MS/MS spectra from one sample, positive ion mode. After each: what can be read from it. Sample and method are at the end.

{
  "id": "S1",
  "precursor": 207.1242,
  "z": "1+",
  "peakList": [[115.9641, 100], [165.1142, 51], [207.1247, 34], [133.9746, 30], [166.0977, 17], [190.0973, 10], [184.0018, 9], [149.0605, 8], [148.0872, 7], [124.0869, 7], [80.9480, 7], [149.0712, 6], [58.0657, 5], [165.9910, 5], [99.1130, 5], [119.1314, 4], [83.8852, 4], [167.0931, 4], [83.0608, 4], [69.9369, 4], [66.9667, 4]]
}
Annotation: Composition C10H15N4O+; not identified further. A better scan would help confirm this. Some main peaks are unassigned, so the spectrum may be mixed. Elutes at 8.7 min.

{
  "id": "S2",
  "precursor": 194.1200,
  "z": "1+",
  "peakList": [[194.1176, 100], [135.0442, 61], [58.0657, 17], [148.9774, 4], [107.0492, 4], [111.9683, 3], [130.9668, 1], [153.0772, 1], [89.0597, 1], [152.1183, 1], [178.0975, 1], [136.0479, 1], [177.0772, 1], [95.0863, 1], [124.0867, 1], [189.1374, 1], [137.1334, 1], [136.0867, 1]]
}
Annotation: Likely formula C11H15NO2 ([M+H]+, ion C11H16NO2+). (p = 0.87). Elutes at 8.5 min.
Peak formulas, by exact mass: 194.1176: precursor; 135.0442: C8H7O2+ (loss of C3H9N); 107.0492: C7H7O+ (loss of C4H9NO); 58.0657: C3H8N+ (loss of C8H8O2)
Possible structures for C11H15NO2 [M+H]+ (probability): 0.36 Butyl 4-aminobenzoate, CCCCOC(=O)c1ccc(N)cc1; 0.04 pentyl pyridine-4-carboxylate, CCCCCOC(=O)c1ccncc1; 0.60 other

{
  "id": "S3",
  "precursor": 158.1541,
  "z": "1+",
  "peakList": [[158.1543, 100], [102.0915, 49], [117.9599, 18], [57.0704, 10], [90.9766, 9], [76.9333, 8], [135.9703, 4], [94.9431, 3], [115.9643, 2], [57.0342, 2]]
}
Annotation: Likely formula C9H19NO ([M+H]+, ion C9H20NO+). (p = 0.90). Elutes at 8.5 min.
Peak formulas, by exact mass: 158.1543: precursor; 102.0915: C5H12NO+ (loss of C4H8); 57.0704: C4H9+ (loss of C5H11NO)

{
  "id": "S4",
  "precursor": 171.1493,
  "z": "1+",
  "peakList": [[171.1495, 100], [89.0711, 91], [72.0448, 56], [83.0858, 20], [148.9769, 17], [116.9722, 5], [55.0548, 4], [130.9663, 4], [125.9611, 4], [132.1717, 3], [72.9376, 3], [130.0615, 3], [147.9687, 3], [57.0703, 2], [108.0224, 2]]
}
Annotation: Likely formula C9H18N2O ([M+H]+, ion C9H19N2O+). (p = 0.89). Elutes at 8.6 min.
Peak formulas, by exact mass: 171.1495: precursor; 89.0711: C3H9N2O+ (loss of C6H10); 83.0858: C6H11+ (loss of C3H8N2O); 72.0448: C3H6NO+ (loss of C6H13N); 55.0548: C4H7+ (loss of C5H12N2O)
Possible structures for C9H18N2O [M+H]+ (probability): 0.22 3-Cyclohexyl-1,1-dimethylurea, CN(C)C(=O)NC1CCCCC1; 0.78 other

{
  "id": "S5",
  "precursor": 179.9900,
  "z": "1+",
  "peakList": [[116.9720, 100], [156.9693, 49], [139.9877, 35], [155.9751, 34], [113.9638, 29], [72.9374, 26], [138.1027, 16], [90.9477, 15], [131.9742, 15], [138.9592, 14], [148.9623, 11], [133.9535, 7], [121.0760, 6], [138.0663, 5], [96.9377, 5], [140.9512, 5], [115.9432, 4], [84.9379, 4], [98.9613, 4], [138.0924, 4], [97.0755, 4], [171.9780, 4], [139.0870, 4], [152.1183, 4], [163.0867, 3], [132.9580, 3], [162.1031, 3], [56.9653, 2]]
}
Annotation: Reads as inorganic or metal-containing ion. (p = 0.80). Elutes at 8.5 min.

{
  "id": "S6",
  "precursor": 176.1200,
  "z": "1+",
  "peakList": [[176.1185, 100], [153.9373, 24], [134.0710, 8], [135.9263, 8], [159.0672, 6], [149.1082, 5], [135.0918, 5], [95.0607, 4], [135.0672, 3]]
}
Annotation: Precursor loses HCN to 149.1082. Low-mass fragments fit 135.0918 C8H11N2+, 95.0607 C5H7N2+. Elutes at 8.5 min.

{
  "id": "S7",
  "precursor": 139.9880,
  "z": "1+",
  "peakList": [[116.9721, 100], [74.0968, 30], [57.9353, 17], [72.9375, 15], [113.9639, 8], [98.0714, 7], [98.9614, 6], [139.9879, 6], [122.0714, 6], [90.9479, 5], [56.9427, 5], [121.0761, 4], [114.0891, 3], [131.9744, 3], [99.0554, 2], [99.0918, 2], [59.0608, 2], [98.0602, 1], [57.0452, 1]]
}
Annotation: Probably not a sample metabolite as such: nickel adduct ion, NiC4H6N2+. (p = 0.60). Elutes at 8.5 min.

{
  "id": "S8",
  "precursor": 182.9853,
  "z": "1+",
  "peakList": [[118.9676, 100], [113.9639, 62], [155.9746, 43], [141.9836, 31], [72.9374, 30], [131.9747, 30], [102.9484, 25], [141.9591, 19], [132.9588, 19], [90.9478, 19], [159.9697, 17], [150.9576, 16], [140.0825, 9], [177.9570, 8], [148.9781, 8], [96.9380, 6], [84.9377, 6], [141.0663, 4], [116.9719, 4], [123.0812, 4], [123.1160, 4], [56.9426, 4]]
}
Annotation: Reads as inorganic or metal-containing ion. (p = 0.80). Elutes at 8.7 min.

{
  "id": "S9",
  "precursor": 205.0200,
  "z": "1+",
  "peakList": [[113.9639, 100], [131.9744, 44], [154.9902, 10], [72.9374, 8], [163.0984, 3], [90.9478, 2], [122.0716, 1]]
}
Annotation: Reads as inorganic or metal-containing ion. (p = 0.80). Elutes at 8.9 min.

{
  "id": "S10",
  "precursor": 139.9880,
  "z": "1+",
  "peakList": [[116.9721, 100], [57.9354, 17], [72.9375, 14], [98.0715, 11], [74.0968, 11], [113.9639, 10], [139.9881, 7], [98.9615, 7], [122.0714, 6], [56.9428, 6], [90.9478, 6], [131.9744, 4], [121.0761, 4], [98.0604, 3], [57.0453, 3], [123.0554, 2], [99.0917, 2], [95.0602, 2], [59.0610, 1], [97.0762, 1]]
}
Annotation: Probably not a sample metabolite as such: nickel adduct ion, NiC4H6N2+. (p = 0.60). Elutes at 9.0 min.

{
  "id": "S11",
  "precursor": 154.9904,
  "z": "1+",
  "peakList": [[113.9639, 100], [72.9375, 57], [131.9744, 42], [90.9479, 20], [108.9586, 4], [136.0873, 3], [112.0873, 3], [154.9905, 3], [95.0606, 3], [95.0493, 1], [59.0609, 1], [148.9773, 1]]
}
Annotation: Reads as inorganic or metal-containing ion. (p = 0.80). Elutes at 8.8 min.

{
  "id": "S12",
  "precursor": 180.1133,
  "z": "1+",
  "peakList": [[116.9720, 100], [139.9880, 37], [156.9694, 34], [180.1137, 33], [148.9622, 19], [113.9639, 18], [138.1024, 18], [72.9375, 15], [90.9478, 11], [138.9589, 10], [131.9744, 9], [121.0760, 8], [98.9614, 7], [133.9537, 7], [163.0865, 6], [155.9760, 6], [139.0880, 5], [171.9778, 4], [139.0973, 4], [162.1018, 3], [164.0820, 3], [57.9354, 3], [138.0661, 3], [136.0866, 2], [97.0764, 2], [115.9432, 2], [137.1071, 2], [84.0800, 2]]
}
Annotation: Tentative composition C9H14N3O+. This spectrum alone may not be enough to confirm it. Some main peaks are unassigned, so the spectrum may be mixed. Elutes at 8.9 min.

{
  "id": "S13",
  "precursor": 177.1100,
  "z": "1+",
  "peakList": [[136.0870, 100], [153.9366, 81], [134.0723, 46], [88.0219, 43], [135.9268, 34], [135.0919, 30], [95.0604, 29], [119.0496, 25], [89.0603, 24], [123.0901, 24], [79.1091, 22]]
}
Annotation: Low-mass fragments fit 95.0604 C5H7N2+. Elutes at 9.0 min.

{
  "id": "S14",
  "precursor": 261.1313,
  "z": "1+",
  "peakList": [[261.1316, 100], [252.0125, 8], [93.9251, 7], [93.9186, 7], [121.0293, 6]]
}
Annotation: Tentative composition C10H22NaO6+. This ion alone may not settle the call. Elutes at 8.9 min.

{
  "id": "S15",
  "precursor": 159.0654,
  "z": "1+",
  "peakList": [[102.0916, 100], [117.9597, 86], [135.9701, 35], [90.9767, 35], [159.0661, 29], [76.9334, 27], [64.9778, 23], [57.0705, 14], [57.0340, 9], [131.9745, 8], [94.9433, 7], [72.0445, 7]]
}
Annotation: Reads as inorganic or metal-containing ion. A better scan would help confirm this. (p = 0.78). Elutes at 8.5 min.

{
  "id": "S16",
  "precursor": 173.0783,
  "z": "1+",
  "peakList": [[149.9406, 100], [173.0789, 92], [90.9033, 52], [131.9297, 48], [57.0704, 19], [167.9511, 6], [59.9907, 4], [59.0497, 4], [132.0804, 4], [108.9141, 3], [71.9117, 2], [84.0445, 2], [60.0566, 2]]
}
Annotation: Tentative composition C6H14NaO4+. Some main peaks are unassigned, so the spectrum may be mixed. Elutes at 8.5 min.

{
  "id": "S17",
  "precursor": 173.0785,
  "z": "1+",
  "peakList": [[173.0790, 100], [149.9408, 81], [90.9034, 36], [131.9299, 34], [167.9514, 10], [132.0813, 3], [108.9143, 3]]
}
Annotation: Reads as inorganic or metal-containing ion. (p = 0.80). Elutes at 9.0 min.

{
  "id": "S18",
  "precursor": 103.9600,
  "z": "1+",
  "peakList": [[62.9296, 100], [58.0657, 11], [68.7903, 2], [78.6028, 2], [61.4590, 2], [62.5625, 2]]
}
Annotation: Reads as inorganic or metal-containing ion. A better scan would help confirm this. (p = 0.78). Elutes at 9.0 min.

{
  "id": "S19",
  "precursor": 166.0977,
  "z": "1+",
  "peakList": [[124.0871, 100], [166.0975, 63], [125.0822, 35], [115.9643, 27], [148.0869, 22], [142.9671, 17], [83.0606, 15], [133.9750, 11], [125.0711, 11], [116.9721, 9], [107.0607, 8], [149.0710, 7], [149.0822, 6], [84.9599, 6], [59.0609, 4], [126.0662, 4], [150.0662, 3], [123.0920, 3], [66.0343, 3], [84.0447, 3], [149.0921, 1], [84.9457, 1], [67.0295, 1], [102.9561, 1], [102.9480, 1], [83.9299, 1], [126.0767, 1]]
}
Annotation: Likely formula C8H11N3O ([M+H]+, ion C8H12N3O+). (p = 0.85). Elutes at 8.5 min.
Peak formulas, by exact mass: 166.0975: precursor; 149.0710: C8H9N2O+ (loss of NH3); 148.0869: C8H10N3+ (loss of H2O); 126.0662: C5H8N3O+ (loss of C3H4); 125.0711: C6H9N2O+ (loss of C2H3N); 124.0871: C6H10N3+ (loss of C2H2O); 107.0607: C6H7N2+ (loss of C2H5NO); 83.0606: C4H7N2+ (loss of C4H5NO); 59.0609: C2H7N2+ (loss of C6H5NO)
Possible structures for C8H11N3O [M+H]+ (probability): 0.09 N-(2,5-dimethylpyrimidin-4-yl)acetamide, CC(=O)Nc1nc(C)ncc1C (in silico); 0.04 CC(=O)Nc1cnc(C)nc1C (in silico); 0.04 CC(=O)Nc1nc(C)cnc1C (in silico); 0.83 other

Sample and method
Sample origin: Homo sapiens
Instrument: Q Exactive
Study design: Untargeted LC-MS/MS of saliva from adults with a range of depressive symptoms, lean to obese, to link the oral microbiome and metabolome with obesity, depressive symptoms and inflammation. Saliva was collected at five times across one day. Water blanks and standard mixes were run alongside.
Time: waking
Material: saliva
Extract: 80% methanol
Data set: SEED - Saliva Dataset
